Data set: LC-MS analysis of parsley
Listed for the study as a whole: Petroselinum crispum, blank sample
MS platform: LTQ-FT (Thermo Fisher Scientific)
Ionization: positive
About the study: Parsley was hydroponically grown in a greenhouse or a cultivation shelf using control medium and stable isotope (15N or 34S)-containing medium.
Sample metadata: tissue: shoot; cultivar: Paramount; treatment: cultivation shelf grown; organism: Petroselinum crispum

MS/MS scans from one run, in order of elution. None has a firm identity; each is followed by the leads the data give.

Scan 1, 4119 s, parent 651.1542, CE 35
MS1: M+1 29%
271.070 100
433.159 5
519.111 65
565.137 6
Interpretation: Formula candidates: C23H32N4O16P+ (81% of fragment height). Precursor loses C5H8O4 to 519.111.

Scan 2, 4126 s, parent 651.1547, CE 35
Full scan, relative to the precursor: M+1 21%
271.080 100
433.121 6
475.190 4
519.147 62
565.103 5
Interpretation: Formula candidates: C23H32N4O16P+ (91% of fragment height).

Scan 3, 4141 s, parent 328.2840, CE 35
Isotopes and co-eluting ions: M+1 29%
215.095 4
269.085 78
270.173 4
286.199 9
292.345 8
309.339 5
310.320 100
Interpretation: Tentative composition C19H38NO3+. Some main peaks are unassigned, so the spectrum may be mixed.

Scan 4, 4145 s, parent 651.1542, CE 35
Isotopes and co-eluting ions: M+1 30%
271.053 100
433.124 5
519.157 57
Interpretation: Formula candidates: C23H32N4O16P+ (83% of fragment height).

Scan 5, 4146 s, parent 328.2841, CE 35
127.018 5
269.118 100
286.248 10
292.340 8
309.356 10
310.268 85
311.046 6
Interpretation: Tentative composition C19H38NO3+. Some main peaks are unassigned, so the spectrum may be mixed. The spectrum may be mixed.

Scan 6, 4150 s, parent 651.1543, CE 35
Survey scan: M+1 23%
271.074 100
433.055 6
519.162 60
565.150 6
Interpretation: Formula candidates: C23H32N4O16P+ (81% of fragment height).

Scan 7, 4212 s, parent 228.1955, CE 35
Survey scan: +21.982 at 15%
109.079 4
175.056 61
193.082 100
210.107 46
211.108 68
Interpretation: Tentative composition C13H26NO2+. A better scan would help confirm this. Some main peaks are unassigned, so the spectrum may be mixed.

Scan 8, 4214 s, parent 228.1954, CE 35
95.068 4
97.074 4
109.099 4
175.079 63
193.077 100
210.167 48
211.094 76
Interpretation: Tentative composition C13H26NO2+. A better scan would help confirm this. Some main peaks are unassigned, so the spectrum may be mixed.

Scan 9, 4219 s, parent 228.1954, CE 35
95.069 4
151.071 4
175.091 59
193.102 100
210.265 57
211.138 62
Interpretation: Tentative composition C13H26NO2+. A better scan would help confirm this. Some main peaks are unassigned, so the spectrum may be mixed.

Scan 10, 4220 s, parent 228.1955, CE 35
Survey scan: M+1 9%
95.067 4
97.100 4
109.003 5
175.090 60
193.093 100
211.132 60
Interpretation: Tentative composition C13H26NO2+. A better scan would help confirm this. Some main peaks are unassigned, so the spectrum may be mixed.

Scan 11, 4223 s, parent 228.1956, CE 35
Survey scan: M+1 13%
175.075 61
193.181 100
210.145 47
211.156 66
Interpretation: Tentative composition C13H26NO2+.

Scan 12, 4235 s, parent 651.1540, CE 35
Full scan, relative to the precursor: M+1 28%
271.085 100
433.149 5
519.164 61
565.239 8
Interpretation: Formula candidates: C23H32N4O16P+ (63% of fragment height).

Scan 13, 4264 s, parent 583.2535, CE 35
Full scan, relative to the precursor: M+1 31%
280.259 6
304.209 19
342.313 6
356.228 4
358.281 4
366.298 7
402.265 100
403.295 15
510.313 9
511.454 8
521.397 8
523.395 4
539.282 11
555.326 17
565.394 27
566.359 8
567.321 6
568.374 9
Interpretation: Formula candidates: C27H44N4O4PS2+ (53% of fragment height).

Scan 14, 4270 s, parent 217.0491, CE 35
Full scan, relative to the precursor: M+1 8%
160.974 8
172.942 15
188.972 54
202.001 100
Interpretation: Composition C12H9O4+; not identified further. A better scan would help confirm this. Some main peaks are unassigned, so the spectrum may be mixed.

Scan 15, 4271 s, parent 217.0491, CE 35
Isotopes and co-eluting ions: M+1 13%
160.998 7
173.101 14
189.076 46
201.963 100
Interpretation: Composition C12H9O4+; not identified further. A better scan would help confirm this. Some main peaks are unassigned, so the spectrum may be mixed.

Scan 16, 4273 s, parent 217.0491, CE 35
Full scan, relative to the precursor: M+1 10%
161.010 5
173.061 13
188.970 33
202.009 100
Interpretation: Composition C12H9O4+; not identified further. A better scan would help confirm this. Some main peaks are unassigned, so the spectrum may be mixed.

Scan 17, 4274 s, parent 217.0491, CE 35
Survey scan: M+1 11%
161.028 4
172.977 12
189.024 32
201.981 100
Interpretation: Composition C12H9O4+; not identified further. A better scan would help confirm this. Some main peaks are unassigned, so the spectrum may be mixed.

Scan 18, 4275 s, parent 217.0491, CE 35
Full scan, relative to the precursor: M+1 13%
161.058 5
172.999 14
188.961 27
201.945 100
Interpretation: Composition C12H9O4+; not identified further. A better scan would help confirm this. Some main peaks are unassigned, so the spectrum may be mixed.

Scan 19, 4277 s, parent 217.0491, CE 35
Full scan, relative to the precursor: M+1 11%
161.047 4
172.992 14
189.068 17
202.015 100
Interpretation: Composition C12H9O4+; not identified further. A better scan would help confirm this. Some main peaks are unassigned, so the spectrum may be mixed.

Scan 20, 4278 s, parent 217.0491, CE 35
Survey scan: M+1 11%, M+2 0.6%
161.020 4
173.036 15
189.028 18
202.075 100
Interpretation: Composition C12H9O4+; not identified further. A better scan would help confirm this. Some main peaks are unassigned, so the spectrum may be mixed.

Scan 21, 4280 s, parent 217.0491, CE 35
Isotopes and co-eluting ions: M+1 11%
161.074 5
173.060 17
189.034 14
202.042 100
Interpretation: Composition C12H9O4+; not identified further. A better scan would help confirm this. Some main peaks are unassigned, so the spectrum may be mixed.

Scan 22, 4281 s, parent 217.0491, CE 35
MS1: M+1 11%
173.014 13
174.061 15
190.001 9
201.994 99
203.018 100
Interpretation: Composition C12H9O4+; not identified further. A better scan would help confirm this. Some main peaks are unassigned, so the spectrum may be mixed.

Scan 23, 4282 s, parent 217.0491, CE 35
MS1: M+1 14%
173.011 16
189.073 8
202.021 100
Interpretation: Tentative composition C12H9O4+. Some main peaks are unassigned, so the spectrum may be mixed.

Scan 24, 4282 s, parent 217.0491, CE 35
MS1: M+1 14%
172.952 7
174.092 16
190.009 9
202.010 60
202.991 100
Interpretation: Composition C12H9O4+; not identified further. A better scan would help confirm this. Some main peaks are unassigned, so the spectrum may be mixed.

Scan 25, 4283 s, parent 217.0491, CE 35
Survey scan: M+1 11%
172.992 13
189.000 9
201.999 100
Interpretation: Composition C12H9O4+; not identified further. A better scan would help confirm this. Some main peaks are unassigned, so the spectrum may be mixed.
